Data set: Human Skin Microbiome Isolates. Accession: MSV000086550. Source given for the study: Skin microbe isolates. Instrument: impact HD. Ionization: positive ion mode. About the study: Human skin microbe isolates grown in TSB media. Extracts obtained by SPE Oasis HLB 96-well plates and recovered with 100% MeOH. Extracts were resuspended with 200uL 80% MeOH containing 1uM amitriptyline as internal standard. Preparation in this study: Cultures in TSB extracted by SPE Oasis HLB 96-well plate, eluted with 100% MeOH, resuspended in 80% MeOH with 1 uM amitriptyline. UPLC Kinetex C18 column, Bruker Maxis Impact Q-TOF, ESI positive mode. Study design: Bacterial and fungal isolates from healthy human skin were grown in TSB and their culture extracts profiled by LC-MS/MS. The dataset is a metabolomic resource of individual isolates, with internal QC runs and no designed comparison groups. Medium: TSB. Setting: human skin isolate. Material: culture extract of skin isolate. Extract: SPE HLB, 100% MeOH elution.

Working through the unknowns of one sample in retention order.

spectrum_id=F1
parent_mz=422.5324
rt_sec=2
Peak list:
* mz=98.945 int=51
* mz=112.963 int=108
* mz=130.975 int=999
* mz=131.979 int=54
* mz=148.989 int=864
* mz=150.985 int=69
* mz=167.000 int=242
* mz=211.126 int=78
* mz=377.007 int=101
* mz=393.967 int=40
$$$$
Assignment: Reads as inorganic or metal-containing ion.

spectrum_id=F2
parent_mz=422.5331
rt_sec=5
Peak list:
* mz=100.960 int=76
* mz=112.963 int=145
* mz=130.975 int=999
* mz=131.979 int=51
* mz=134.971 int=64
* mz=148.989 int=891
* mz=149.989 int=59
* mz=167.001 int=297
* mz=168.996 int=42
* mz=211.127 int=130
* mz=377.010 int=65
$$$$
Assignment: Reads as inorganic or metal-containing ion.

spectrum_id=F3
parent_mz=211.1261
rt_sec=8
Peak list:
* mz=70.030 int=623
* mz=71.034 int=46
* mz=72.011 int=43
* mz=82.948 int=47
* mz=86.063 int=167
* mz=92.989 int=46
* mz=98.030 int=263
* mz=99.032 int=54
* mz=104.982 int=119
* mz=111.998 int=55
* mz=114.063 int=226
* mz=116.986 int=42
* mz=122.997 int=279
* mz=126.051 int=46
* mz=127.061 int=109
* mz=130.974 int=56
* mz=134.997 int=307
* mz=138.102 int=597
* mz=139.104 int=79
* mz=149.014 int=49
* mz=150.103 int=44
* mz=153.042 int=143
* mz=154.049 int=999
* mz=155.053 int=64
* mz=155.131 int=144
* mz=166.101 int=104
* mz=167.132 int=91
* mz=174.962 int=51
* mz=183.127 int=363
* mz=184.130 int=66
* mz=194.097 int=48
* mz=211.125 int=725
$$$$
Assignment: No formula scored well. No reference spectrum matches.

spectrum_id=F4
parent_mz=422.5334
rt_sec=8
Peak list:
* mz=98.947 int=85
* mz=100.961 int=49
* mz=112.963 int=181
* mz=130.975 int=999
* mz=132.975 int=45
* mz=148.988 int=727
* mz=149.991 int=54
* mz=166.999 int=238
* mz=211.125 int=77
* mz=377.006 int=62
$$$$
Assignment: Reads as inorganic or metal-containing ion.

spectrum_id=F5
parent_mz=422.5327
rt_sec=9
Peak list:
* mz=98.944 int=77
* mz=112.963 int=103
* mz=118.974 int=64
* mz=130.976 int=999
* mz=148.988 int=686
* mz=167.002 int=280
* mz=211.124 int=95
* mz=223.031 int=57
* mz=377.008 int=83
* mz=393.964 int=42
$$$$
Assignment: Reads as inorganic or metal-containing ion.

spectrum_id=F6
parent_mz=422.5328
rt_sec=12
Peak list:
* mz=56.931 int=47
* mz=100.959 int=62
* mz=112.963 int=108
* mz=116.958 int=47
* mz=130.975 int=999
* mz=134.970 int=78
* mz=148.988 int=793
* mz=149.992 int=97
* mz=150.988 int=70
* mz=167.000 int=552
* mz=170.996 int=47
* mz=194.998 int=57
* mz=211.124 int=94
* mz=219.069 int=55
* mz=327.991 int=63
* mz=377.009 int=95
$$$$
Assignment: Reads as inorganic or metal-containing ion.

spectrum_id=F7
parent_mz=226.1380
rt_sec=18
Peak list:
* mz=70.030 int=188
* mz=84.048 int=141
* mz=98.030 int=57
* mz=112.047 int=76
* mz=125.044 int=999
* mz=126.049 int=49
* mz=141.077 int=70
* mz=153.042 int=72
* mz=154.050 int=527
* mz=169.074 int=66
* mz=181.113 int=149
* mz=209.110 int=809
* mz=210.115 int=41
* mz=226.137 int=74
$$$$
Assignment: No formula scored well. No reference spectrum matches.

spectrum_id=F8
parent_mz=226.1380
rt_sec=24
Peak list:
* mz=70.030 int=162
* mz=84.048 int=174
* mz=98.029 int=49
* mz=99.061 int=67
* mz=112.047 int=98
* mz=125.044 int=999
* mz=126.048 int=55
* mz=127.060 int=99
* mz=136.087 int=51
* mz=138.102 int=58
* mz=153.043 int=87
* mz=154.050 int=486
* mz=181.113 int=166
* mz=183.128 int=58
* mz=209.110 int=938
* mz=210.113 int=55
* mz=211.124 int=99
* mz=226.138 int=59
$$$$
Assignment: Small ions: 136.087 C7H10N3+. No formula scored well. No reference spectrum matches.

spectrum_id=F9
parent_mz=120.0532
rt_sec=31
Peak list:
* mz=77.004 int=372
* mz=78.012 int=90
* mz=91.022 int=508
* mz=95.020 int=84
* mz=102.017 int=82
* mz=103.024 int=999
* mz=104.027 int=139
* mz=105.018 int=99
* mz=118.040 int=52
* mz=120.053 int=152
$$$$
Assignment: No formula scored well. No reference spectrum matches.

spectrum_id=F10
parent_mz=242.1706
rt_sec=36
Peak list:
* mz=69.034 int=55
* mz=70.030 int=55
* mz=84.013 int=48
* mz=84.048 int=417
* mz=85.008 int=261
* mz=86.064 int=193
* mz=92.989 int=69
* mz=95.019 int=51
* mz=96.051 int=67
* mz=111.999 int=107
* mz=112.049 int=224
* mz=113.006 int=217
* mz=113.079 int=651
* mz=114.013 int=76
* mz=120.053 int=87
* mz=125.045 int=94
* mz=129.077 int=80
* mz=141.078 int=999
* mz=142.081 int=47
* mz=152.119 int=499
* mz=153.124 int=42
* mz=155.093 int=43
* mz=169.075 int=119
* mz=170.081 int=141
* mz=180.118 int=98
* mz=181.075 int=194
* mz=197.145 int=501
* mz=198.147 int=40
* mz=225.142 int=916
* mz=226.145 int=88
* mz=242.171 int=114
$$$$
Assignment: Small ions: 152.119 C8H14N3+. No formula scored well. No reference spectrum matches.

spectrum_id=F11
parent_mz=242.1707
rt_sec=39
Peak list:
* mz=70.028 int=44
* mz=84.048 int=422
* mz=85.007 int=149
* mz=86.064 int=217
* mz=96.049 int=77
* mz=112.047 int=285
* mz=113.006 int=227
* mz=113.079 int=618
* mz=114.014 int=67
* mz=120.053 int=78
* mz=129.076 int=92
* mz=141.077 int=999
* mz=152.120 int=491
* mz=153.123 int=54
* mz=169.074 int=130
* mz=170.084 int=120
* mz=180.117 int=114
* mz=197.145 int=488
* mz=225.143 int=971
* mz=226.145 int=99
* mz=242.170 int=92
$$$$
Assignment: Losses from the precursor: NH3 to 225.143. Small ions: 141.077 C5H9N4O+. No formula scored well. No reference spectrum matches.

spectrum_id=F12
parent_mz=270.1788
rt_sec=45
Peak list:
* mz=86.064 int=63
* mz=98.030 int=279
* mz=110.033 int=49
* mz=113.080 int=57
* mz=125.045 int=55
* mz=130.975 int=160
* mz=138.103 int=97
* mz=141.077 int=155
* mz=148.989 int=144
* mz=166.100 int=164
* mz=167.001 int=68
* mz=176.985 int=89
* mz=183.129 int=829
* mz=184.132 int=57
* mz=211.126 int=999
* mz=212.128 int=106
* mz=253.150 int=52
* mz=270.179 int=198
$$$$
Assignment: No formula scored well. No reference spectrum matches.

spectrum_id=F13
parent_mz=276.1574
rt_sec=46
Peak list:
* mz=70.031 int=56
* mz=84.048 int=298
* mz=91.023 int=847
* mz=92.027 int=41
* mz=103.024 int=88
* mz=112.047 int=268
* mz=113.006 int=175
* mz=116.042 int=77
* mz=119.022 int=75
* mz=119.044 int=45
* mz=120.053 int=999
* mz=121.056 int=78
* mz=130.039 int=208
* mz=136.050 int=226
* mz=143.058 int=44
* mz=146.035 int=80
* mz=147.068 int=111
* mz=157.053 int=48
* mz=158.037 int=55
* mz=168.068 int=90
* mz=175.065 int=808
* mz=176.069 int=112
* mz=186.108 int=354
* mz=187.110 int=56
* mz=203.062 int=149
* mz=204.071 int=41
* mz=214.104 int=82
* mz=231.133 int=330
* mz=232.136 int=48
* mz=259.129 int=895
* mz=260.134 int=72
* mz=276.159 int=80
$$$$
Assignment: Losses from the precursor: NH3 to 259.129. No formula scored well. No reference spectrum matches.

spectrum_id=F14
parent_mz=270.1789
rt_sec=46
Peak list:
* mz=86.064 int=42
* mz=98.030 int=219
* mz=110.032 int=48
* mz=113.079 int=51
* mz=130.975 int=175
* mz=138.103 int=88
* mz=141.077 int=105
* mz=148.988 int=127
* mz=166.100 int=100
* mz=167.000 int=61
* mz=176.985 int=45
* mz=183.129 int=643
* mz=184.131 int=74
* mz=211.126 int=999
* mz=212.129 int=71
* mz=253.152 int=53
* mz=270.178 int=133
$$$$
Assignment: No formula scored well. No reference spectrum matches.

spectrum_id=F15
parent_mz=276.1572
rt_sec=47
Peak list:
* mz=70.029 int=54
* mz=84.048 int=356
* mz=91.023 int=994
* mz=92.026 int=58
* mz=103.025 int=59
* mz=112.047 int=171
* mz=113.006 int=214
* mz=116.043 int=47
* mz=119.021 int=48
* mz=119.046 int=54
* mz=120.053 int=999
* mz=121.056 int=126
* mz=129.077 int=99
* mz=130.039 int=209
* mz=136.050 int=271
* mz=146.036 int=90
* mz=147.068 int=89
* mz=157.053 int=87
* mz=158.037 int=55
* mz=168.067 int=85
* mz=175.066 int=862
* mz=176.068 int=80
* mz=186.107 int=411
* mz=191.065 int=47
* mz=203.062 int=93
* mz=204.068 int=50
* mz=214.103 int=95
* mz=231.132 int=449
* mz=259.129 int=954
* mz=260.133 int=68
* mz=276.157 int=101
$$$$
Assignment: Losses from the precursor: NH3 to 259.129. Small ions: 70.029 C3H4NO+. No formula scored well. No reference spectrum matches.
